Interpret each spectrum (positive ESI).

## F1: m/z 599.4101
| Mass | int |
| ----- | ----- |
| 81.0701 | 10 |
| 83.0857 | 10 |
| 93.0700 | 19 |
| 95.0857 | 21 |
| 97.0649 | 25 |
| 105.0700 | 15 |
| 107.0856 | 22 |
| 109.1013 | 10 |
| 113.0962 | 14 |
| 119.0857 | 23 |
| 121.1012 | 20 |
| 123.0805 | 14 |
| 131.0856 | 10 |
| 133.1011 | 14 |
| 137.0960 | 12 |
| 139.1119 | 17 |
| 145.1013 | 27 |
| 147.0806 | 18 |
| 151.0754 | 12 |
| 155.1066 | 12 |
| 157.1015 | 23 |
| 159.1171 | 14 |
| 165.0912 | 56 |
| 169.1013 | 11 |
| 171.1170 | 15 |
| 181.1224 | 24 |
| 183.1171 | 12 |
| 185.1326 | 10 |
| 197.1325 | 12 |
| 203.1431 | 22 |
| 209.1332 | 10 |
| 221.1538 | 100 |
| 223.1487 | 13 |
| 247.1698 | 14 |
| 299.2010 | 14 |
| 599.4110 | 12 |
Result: Ion formula probably C40H55O4+. It comes off at 5.7 min.
Peak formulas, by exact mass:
  m/z 599.4110 C40H55O4+ (precursor)
  m/z 299.2010 C20H27O2+
  m/z 247.1698 C16H23O2+
  m/z 223.1487 C17H19+
  m/z 221.1538 C14H21O2+
  m/z 209.1332 C16H17+
  m/z 203.1431 C14H19O+
  m/z 197.1325 C15H17+
  m/z 185.1326 C14H17+
  m/z 183.1171 C14H15+
  m/z 181.1224 C11H17O2+
  m/z 171.1170 C13H15+
  m/z 169.1013 C13H13+
  m/z 165.0912 C10H13O2+
  m/z 159.1171 C12H15+
  m/z 157.1015 C12H13+
  m/z 155.1066 C9H15O2+
  m/z 151.0754 C9H11O2+
  m/z 147.0806 C10H11O+
  m/z 145.1013 C11H13+
  m/z 139.1119 C9H15O+
  m/z 137.0960 C9H13O+
  m/z 133.1011 C10H13+
  m/z 131.0856 C10H11+
  m/z 123.0805 C8H11O+
  m/z 121.1012 C9H13+
  m/z 119.0857 C9H11+
  m/z 113.0962 C7H13O+
  m/z 109.1013 C8H13+
  m/z 107.0856 C8H11+
  m/z 105.0700 C8H9+
  m/z 97.0649 C6H9O+
  m/z 95.0857 C7H11+
  m/z 93.0700 C7H9+
  m/z 83.0857 C6H11+
  m/z 81.0701 C6H9+

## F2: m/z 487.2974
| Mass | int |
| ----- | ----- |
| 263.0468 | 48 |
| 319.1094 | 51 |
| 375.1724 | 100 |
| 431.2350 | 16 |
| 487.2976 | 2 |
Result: Tentatively CC(C)(C)c1cc2c(c(C(C)(C)C)c1)OP(=O)(O)Oc1c(cc(C(C)(C)C)cc1C(C)(C)C)C2 (C29H43O4P, [M+H]+). It comes off at 5.6 min.
Peak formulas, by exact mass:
  m/z 487.2976 C29H44O4P+ (precursor)
  m/z 431.2350 C25H36O4P+ loss of C4H8
  m/z 375.1724 C21H28O4P+
  m/z 319.1094 C17H20O4P+
  m/z 263.0468 C13H12O4P+
Candidates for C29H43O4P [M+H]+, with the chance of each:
  CC(C)(C)c1cc2c(c(C(C)(C)C)c1)OP(=O)(O)Oc1c(cc(C(C)(C)C)cc1C(C)(C)C)C2: 54%
  CC(C)(C)c1ccc2c(C(C)(C)C)c1Cc1c(C(C)(C)C)ccc(c1C(C)(C)C)OP(=O)(O)O2: 4%
  COP1(=O)Oc2c(cc(C(C)(C)C)cc2C(C)(C)C)-c2cc(C(C)(C)C)cc(C(C)(C)C)c2O1: 4%
  CC(C)(C)c1cc2c(c(C(C)(C)C)c1)Cc1c(cc(C(C)(C)C)cc1C(C)(C)C)OP(=O)(O)O2: 4%
  something else: 34%

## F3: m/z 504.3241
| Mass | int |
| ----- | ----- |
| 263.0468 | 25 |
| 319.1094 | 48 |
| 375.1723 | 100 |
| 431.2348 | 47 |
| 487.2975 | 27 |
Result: Tentatively CC(C)(C)c1cc2c(c(C(C)(C)C)c1)OP(=O)(O)Oc1c(cc(C(C)(C)C)cc1C(C)(C)C)C2 (C29H43O4P, [M+NH4]+). It comes off at 5.7 min.
Peak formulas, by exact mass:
  m/z 487.2975 C29H44O4P+ loss of NH3
  m/z 431.2348 C25H36O4P+ loss of C4H11N
  m/z 375.1723 C21H28O4P+
  m/z 319.1094 C17H20O4P+
  m/z 263.0468 C13H12O4P+
Candidates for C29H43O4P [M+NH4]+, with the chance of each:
  CC(C)(C)c1cc2c(c(C(C)(C)C)c1)OP(=O)(O)Oc1c(cc(C(C)(C)C)cc1C(C)(C)C)C2: 63%
  something else: 37%

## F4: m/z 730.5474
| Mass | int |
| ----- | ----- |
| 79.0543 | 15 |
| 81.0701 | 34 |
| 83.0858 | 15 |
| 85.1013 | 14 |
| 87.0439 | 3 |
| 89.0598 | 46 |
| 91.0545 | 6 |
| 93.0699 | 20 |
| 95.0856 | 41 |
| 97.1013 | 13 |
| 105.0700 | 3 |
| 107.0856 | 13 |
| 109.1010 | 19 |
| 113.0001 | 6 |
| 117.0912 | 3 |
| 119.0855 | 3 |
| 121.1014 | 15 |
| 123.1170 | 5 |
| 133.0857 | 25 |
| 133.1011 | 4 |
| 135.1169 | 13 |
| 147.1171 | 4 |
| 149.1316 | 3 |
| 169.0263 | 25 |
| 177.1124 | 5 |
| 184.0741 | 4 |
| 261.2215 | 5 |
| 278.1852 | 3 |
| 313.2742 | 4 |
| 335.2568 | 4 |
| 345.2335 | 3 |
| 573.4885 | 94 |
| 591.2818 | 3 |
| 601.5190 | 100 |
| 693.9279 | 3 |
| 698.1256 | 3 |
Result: Ion formula probably C40H76NO10+. This spectrum alone may not be enough to confirm it. It comes off at 5.8 min.
Peak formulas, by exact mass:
  m/z 601.5190 C39H69O4+
  m/z 573.4885 C37H65O4+
  m/z 261.2215 C18H29O+
  m/z 147.1171 C11H15+
  m/z 135.1169 C10H15+
  m/z 133.1011 C10H13+
  m/z 123.1170 C9H15+
  m/z 121.1014 C9H13+
  m/z 109.1010 C8H13+
  m/z 107.0856 C8H11+
  m/z 97.1013 C7H13+
  m/z 95.0856 C7H11+
  m/z 93.0699 C7H9+
  m/z 91.0545 C7H7+
  m/z 85.1013 C6H13+
  m/z 83.0858 C6H11+
  m/z 81.0701 C6H9+
  m/z 79.0543 C6H7+

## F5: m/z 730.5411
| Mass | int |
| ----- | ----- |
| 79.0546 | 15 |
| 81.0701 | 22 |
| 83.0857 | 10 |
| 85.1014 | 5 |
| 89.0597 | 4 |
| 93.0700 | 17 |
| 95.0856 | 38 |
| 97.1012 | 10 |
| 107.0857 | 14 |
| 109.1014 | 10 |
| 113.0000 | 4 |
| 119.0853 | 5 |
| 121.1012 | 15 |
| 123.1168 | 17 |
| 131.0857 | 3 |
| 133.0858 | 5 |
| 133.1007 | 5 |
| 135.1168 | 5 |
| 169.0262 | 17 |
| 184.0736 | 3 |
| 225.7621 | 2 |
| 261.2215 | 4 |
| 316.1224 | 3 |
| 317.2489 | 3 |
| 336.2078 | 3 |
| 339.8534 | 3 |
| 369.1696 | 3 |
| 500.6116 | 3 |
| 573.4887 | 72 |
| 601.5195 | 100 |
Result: Ion formula probably C40H77NO8P+. It comes off at 5.8 min.
Peak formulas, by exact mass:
  m/z 601.5195 C39H69O4+
  m/z 573.4887 C37H65O4+
  m/z 261.2215 C18H29O+
  m/z 169.0262 C4H10O5P+
  m/z 135.1168 C10H15+
  m/z 133.1007 C10H13+
  m/z 123.1168 C9H15+
  m/z 121.1012 C9H13+
  m/z 119.0853 C9H11+
  m/z 113.0000 CH6O4P+
  m/z 109.1014 C8H13+
  m/z 107.0857 C8H11+
  m/z 97.1012 C7H13+
  m/z 95.0856 C7H11+
  m/z 93.0700 C7H9+
  m/z 85.1014 C6H13+
  m/z 83.0857 C6H11+
  m/z 81.0701 C6H9+
  m/z 79.0546 C6H7+

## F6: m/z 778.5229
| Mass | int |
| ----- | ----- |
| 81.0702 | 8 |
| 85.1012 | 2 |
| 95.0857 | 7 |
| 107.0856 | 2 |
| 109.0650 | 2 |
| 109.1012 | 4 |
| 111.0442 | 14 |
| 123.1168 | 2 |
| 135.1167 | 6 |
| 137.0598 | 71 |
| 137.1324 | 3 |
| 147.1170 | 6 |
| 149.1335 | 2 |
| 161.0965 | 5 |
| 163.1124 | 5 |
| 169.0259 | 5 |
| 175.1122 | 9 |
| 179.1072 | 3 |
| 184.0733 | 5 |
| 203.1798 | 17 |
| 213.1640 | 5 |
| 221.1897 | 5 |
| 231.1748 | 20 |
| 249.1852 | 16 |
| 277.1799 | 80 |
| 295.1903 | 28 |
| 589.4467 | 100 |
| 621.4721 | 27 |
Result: Low-mass fragments fit 147.1170 C11H15+, 135.1167 C10H15+, 111.0442 C6H7O2+, 95.0857 C7H11+, 81.0702 C6H9+. It comes off at 5.8 min.

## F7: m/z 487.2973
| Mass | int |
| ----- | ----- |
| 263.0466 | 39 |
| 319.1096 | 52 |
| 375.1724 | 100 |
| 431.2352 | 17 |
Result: Tentatively CC(C)(C)c1cc2c(c(C(C)(C)C)c1)OP(=O)(O)Oc1c(cc(C(C)(C)C)cc1C(C)(C)C)C2 (C29H43O4P, [M+H]+). Class: Organic phosphoric acids and derivatives. It comes off at 5.7 min.
Peak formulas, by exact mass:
  m/z 431.2352 C25H36O4P+ loss of C4H8
  m/z 375.1724 C21H28O4P+
  m/z 319.1096 C17H20O4P+
  m/z 263.0466 C13H12O4P+
Candidates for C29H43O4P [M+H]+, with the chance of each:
  CC(C)(C)c1cc2c(c(C(C)(C)C)c1)OP(=O)(O)Oc1c(cc(C(C)(C)C)cc1C(C)(C)C)C2: 54%
  CC(C)(C)c1ccc2c(C(C)(C)C)c1Cc1c(C(C)(C)C)ccc(c1C(C)(C)C)OP(=O)(O)O2: 4%
  COP1(=O)Oc2c(cc(C(C)(C)C)cc2C(C)(C)C)-c2cc(C(C)(C)C)cc(C(C)(C)C)c2O1: 4%
  CC(C)(C)c1cc2c(c(C(C)(C)C)c1)Cc1c(cc(C(C)(C)C)cc1C(C)(C)C)OP(=O)(O)O2: 4%
  something else: 34%

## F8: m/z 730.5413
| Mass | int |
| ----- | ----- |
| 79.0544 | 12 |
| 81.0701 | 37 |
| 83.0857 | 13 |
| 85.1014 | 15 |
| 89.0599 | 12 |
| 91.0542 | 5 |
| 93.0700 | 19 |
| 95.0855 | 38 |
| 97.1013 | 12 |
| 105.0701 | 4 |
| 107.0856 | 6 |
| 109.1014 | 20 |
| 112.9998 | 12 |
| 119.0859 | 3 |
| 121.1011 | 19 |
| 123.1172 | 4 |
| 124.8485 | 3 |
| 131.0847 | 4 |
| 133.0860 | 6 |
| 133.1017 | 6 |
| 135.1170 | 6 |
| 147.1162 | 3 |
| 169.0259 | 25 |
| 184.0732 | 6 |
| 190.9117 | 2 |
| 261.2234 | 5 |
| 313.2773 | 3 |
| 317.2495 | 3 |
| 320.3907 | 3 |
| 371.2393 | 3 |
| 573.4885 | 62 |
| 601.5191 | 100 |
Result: Ion formula probably C40H77NO8P+. It comes off at 5.7 min.
Peak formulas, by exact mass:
  m/z 601.5191 C39H69O4+
  m/z 573.4885 C37H65O4+
  m/z 184.0732 C5H15NO4P+
  m/z 169.0259 C4H10O5P+
  m/z 135.1170 C10H15+
  m/z 133.1017 C10H13+
  m/z 121.1011 C9H13+
  m/z 112.9998 CH6O4P+
  m/z 109.1014 C8H13+
  m/z 107.0856 C8H11+
  m/z 105.0701 C8H9+
  m/z 97.1013 C7H13+
  m/z 95.0855 C7H11+
  m/z 93.0700 C7H9+
  m/z 91.0542 C7H7+
  m/z 85.1014 C6H13+
  m/z 83.0857 C6H11+
  m/z 81.0701 C6H9+
  m/z 79.0544 C6H7+

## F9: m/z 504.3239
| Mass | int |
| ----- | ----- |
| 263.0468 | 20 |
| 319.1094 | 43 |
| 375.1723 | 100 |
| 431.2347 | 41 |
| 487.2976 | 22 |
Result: Tentatively CC(C)(C)c1cc2c(c(C(C)(C)C)c1)OP(=O)(O)Oc1c(cc(C(C)(C)C)cc1C(C)(C)C)C2 (C29H43O4P, [M+NH4]+). It comes off at 5.6 min.
Peak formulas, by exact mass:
  m/z 487.2976 C29H44O4P+ loss of NH3
  m/z 431.2347 C25H36O4P+ loss of C4H11N
  m/z 375.1723 C21H28O4P+
  m/z 319.1094 C17H20O4P+
  m/z 263.0468 C13H12O4P+
Candidates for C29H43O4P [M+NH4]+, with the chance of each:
  CC(C)(C)c1cc2c(c(C(C)(C)C)c1)OP(=O)(O)Oc1c(cc(C(C)(C)C)cc1C(C)(C)C)C2: 63%
  something else: 37%

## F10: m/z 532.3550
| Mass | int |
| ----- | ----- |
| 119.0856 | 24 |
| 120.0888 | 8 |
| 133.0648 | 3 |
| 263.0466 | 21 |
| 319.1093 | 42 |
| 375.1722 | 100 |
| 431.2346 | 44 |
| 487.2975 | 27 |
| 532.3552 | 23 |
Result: Formula candidates: C31H51NO4P+ (score 0.25, explains 93%). Neutral losses: C2H7N to 487.2975. Low-mass fragments fit 119.0856 C9H11+. It comes off at 5.6 min.

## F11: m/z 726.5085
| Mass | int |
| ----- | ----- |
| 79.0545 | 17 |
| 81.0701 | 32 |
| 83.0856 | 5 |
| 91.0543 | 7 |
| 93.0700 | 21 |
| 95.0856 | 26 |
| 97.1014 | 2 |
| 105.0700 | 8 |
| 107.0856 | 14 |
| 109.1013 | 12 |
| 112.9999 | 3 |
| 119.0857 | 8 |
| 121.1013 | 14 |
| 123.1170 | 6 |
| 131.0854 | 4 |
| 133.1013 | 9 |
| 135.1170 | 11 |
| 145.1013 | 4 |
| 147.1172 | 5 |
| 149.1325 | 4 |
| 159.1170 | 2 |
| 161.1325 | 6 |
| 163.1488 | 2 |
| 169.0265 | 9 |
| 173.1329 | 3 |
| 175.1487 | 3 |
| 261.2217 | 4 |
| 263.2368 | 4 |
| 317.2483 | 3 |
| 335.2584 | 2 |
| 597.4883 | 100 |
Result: [M+NH4]+ of C40H69O8P; a weak lead is CCC=CCC=CCC=CCCCCCCCC(=O)OC(COC(=O)CCCCCCCC=CCC=CCCCCC)COP(=O)(O)OC or something close to it. It comes off at 5.7 min.
Peak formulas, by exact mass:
  m/z 597.4883 C39H65O4+
  m/z 169.0265 C4H10O5P+
  m/z 161.1325 C12H17+
  m/z 147.1172 C11H15+
  m/z 145.1013 C11H13+
  m/z 135.1170 C10H15+
  m/z 133.1013 C10H13+
  m/z 123.1170 C9H15+
  m/z 121.1013 C9H13+
  m/z 119.0857 C9H11+
  m/z 109.1013 C8H13+
  m/z 107.0856 C8H11+
  m/z 105.0700 C8H9+
  m/z 95.0856 C7H11+
  m/z 93.0700 C7H9+
  m/z 91.0543 C7H7+
  m/z 83.0856 C6H11+
  m/z 81.0701 C6H9+
  m/z 79.0545 C6H7+
Candidates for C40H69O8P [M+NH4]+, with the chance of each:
  CCC=CCC=CCC=CCCCCCCCC(=O)OC(COC(=O)CCCCCCCC=CCC=CCCCCC)COP(=O)(O)OC: 66%
  CCC=CCC=CCC=CCCCCCCCCCC(=O)OC(COC(=O)CCCCCCCC=CCC=CCCC)COP(=O)(O)OC: 4%
  something else: 30%

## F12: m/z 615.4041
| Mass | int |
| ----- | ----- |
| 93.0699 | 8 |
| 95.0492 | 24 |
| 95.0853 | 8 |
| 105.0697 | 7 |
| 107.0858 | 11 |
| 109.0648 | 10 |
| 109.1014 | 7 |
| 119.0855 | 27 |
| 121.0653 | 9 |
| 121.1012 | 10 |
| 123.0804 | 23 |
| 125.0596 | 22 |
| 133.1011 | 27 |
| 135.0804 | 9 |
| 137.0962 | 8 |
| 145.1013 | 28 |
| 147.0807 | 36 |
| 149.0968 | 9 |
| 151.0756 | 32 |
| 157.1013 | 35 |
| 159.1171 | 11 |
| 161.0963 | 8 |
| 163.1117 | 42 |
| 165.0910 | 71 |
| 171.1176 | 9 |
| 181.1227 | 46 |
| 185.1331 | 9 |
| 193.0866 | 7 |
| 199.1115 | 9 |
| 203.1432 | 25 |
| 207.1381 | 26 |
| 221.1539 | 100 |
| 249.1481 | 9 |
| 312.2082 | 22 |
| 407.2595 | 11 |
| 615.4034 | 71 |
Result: Formula candidates: C40H55O5+ (score 0.39, explains 100%). Low-mass fragments fit 171.1176 C13H15+, 163.1117 C11H15O+, 159.1171 C12H15+, 157.1013 C12H13+, 151.0756 C9H11O2+, 149.0968 C10H13O+, 145.1013 C11H13+, 137.0962 C9H13O+, 135.0804 C9H11O+, 133.1011 C10H13+, 125.0596 C7H9O2+, 123.0804 C8H11O+, 121.1012 C9H13+, 121.0653 C8H9O+, 119.0855 C9H11+, 109.1014 C8H13+, 109.0648 C7H9O+, 107.0858 C8H11+, 105.0697 C8H9+, 95.0853 C7H11+, 95.0492 C6H7O+, 93.0699 C7H9+. It comes off at 5.8 min.

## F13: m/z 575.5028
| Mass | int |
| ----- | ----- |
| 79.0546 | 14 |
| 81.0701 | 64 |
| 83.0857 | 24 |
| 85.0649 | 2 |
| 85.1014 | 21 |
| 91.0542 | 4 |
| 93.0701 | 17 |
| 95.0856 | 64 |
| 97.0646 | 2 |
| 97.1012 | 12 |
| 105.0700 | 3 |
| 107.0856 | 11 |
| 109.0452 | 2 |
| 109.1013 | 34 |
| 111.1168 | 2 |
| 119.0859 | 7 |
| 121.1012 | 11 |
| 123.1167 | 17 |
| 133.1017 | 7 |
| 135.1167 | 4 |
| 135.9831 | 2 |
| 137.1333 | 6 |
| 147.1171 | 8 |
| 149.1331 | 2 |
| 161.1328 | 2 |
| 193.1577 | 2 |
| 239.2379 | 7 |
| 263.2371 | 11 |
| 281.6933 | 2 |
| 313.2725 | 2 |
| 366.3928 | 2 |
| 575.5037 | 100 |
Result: Formula candidates: C37H67O4+ (score 0.68, explains 97%). If C37H67O4+: fragment formulas: 263.2371 C18H31O+, 239.2379 C16H31O+, 147.1171 C11H15+, 137.1333 C10H17+, 135.1167 C10H15+, 133.1017 C10H13+, 123.1167 C9H15+, 121.1012 C9H13+, 119.0859 C9H11+, 109.1013 C8H13+, 107.0856 C8H11+, 105.0700 C8H9+, 97.1012 C7H13+, 95.0856 C7H11+, 93.0701 C7H9+, 91.0542 C7H7+, 85.1014 C6H13+, 83.0857 C6H11+, 81.0701 C6H9+, 79.0546 C6H7+. It comes off at 5.8 min.

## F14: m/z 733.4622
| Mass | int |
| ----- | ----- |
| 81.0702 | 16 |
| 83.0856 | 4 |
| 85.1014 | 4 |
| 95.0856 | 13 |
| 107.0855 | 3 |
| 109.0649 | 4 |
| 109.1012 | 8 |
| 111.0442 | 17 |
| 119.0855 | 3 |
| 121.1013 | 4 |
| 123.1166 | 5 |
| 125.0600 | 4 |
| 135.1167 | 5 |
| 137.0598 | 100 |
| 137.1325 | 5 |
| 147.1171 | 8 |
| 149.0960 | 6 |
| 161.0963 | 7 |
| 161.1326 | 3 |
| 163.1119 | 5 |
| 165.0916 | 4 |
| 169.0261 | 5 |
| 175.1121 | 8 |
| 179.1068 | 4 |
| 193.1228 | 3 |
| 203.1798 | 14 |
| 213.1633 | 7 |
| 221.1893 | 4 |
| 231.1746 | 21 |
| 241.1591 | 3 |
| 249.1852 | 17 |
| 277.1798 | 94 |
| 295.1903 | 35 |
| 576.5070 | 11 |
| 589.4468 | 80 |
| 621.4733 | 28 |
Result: Low-mass fragments fit 163.1119 C11H15O+, 149.0960 C10H13O+, 147.1171 C11H15+, 135.1167 C10H15+, 123.1166 C9H15+, 111.0442 C6H7O2+, 109.1012 C8H13+, 95.0856 C7H11+, 81.0702 C6H9+. It comes off at 5.7 min.

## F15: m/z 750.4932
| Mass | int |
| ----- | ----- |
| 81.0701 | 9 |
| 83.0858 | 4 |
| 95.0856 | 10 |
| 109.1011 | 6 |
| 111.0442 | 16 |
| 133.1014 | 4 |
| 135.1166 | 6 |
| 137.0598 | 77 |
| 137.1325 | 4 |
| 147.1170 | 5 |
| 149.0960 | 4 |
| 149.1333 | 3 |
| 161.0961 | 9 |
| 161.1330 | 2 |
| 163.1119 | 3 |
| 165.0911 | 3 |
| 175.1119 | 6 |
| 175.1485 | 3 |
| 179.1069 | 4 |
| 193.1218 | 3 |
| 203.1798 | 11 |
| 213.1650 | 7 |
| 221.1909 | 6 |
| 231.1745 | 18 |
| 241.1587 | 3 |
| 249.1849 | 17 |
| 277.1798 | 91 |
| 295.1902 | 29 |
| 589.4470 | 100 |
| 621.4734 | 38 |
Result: Formula candidates: C38H73NO11P+ (score 0.41, explains 100%). Low-mass fragments fit 147.1170 C11H15+, 135.1166 C10H15+, 111.0442 C6H7O2+, 109.1011 C8H13+, 95.0856 C7H11+, 81.0701 C6H9+. It comes off at 5.7 min.

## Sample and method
Sample origin: Cucumis melo
MS platform: Q Exactive
Treatment: Pseudomonas 1606 and 3610 together
Material: stem 2
Title: bacterized plants
